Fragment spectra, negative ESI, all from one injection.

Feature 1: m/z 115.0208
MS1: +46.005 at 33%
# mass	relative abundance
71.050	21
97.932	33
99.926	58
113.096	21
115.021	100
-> Reads as inorganic or metal-containing ion. Estimated probability 0.80. Elutes at 4.0 min. CE 57.

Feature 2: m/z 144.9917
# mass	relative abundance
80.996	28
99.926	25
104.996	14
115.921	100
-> Tentative composition C3HF4O2-. This scan alone may not settle the call. Some main peaks are unassigned, so the spectrum may be mixed. The spectrum may be mixed. Elutes at 4.0 min. CE 57.

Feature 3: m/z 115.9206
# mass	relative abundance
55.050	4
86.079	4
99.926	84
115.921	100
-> Reads as inorganic or metal-containing ion. Estimated probability 0.65. Elutes at 4.0 min. CE 57.

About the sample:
Mass spectrometer: Thermo Q Exactive HF hybrid Orbitrap
Study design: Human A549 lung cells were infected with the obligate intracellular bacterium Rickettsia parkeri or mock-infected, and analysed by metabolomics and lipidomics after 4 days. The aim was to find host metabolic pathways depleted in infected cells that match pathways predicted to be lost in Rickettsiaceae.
Run type: blank
Title: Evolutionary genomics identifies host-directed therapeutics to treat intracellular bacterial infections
